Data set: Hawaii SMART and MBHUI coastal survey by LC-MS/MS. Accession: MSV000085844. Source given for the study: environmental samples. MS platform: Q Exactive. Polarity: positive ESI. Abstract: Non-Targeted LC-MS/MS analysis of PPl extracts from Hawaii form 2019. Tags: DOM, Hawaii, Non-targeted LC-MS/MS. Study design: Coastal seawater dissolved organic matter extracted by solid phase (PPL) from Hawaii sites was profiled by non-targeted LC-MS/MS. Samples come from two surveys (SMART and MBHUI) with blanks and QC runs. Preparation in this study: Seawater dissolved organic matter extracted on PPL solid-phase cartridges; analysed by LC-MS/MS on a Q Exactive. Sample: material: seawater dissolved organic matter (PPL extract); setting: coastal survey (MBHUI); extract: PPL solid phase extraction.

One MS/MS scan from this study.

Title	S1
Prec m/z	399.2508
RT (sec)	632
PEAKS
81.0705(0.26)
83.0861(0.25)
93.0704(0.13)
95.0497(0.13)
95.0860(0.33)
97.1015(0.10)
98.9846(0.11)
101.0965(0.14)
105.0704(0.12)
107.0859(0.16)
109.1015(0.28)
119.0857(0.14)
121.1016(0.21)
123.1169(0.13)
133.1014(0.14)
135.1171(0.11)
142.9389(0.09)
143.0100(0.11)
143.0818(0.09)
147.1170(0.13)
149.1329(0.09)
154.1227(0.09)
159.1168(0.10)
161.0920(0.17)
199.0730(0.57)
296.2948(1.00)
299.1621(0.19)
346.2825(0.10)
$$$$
Ion formula C18H40O7P+; adduct and structure open. Class: Organic phosphoric acids and derivatives. This scan alone may not settle the call.
Fragment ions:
m/z 81.0705 C6H9+
m/z 83.0861 C6H11+
m/z 93.0704 C7H9+
m/z 95.0497 C6H7O+
m/z 95.0860 C7H11+
m/z 97.1015 C7H13+
m/z 98.9846 H4O4P+
m/z 101.0965 C6H13O+
m/z 105.0704 C8H9+
m/z 107.0859 C8H11+
m/z 109.1015 C8H13+
m/z 119.0857 C9H11+
m/z 121.1016 C9H13+
m/z 123.1169 C9H15+
m/z 133.1014 C10H13+
m/z 135.1171 C10H15+
m/z 143.0100 C2H8O5P+
m/z 147.1170 C11H15+
m/z 149.1329 C11H17+
m/z 159.1168 C12H15+
m/z 199.0730 C6H16O5P+
m/z 299.1621 C12H28O6P+
